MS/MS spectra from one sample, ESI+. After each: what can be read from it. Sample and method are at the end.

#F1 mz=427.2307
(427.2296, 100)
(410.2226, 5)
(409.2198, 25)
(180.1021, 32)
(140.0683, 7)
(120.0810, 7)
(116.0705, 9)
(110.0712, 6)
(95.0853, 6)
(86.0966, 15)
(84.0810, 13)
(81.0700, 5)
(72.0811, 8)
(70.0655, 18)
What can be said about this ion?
Mass differences fit H2O to 409.2198. Fragments with one fitting formula: 120.0810 C8H10N+, 116.0705 C5H10NO2+, 110.0712 C5H8N3+, 95.0853 C7H11+, 86.0966 C5H12N+, 84.0810 C5H10N+, 81.0700 C6H9+, 72.0811 C4H10N+, 70.0655 C4H8N+. Formula candidates: C21H32N4NaO4+ (score 0.08, explains 93%). RT 166 s.

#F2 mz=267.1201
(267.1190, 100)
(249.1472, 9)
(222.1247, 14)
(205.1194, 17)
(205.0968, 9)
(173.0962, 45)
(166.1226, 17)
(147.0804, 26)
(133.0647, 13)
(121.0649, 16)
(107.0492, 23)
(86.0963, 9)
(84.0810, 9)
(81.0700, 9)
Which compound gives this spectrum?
Fragments with one fitting formula: 86.0963 C5H12N+, 84.0810 C5H10N+, 81.0700 C6H9+. RT 159 s.

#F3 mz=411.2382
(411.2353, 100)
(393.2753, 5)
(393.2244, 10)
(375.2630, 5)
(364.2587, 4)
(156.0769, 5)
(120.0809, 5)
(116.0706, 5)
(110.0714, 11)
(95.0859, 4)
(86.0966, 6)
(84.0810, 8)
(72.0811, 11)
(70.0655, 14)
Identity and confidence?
Mass differences fit HCl to 375.2630. Fragments with one fitting formula: 120.0809 C8H10N+, 116.0706 C5H10NO2+, 95.0859 C7H11+, 86.0966 C5H12N+, 84.0810 C5H10N+, 72.0811 C4H10N+, 70.0655 C4H8N+. Formula candidates: C23H31N4O3+ (score 0.48, explains 79%). RT 164 s.

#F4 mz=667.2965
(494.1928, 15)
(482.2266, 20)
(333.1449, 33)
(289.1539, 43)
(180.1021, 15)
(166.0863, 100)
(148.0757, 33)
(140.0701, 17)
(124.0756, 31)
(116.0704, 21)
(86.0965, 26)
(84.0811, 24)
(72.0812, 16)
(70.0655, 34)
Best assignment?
Ion C34H43N4O10+, likely [M+H]+ of C34H42N4O10; structure open. This scan alone may not settle the call. Estimated probability 0.72. RT 165 s.
Structure candidates for C34H42N4O10 [M+H]+, most likely first: Cc1c(C=O)[nH]c(Cc2[nH]c3c(c2C)C(=O)C(C(=O)O)C3c2[nH]c(CC3NC(=O)C(C(O)CO)C3C)c(C)c2CCC(=O)O)c1CCO (in silico) 0.08; COC(=O)C1C(=O)C2=C(C)C(CC3NC(=O)C(C)=C3CCO)=NC2C1c1[nH]c(CC2NC(=O)C(C(O)CO)=C2C)c(C)c1CCC(=O)O 0.03; something else 0.89
Fragment ions: 70.0655 C4H8N+; 72.0812 C4H10N+; 84.0811 C5H10N+; 86.0965 C5H12N+; 116.0704 C5H10NO2+; 124.0756 C7H10NO+; 140.0701 C7H10NO2+; 148.0757 C9H10NO+; 166.0863 C9H12NO2+; 180.1021 C10H14NO2+; 289.1539 C16H21N2O3+; 333.1449 C17H21N2O5+; 494.1928 C26H28N3O7+

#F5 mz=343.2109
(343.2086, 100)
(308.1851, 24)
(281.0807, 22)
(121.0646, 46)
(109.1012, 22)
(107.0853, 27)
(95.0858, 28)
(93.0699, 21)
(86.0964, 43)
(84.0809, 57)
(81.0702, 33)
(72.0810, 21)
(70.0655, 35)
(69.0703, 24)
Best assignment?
Fragments with one fitting formula: 109.1012 C8H13+, 107.0853 C8H11+, 95.0858 C7H11+, 93.0699 C7H9+, 86.0964 C5H12N+, 84.0809 C5H10N+, 81.0702 C6H9+, 72.0810 C4H10N+, 70.0655 C4H8N+, 69.0703 C5H9+. RT 161 s.

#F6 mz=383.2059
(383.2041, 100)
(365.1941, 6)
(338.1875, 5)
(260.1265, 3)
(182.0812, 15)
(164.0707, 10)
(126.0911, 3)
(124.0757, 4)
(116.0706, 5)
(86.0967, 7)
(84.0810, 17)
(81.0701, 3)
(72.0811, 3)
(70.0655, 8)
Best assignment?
Fragments with one fitting formula: 124.0757 C7H10NO+, 116.0706 C5H10NO2+, 86.0967 C5H12N+, 84.0810 C5H10N+, 81.0701 C6H9+, 72.0811 C4H10N+, 70.0655 C4H8N+. Formula candidates: C21H27N4O3+ (score 0.09, explains 94%). RT 165 s.

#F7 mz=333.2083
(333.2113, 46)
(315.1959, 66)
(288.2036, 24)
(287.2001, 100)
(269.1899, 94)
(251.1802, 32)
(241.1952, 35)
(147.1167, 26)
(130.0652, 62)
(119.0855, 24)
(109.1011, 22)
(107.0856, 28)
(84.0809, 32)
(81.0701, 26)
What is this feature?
Fragments with one fitting formula: 147.1167 C11H15+, 130.0652 C9H8N+, 119.0855 C9H11+, 109.1011 C8H13+, 107.0856 C8H11+, 84.0809 C5H10N+, 81.0701 C6H9+. RT 159 s.

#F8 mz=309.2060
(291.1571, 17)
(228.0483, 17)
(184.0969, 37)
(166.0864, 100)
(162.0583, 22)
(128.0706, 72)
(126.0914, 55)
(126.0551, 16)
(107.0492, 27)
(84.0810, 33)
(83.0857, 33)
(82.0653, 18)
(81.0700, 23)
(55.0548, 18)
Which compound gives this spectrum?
Fragments with one fitting formula: 107.0492 C7H7O+, 84.0810 C5H10N+, 83.0857 C6H11+, 82.0653 C5H8N+, 81.0700 C6H9+, 55.0548 C4H7+. RT 166 s.

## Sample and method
Organism or sample type: Mus musculus
Acquired on: Q Exactive
Preparation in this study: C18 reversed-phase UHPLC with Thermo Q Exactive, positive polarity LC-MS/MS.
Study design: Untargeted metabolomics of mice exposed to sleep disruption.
Treatment: sleep disruption (group not specified)
Strain: C57BL/6N
Method: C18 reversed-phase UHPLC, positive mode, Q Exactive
Project: ONR MouseStudy
Keywords: Sleep disruption
Repository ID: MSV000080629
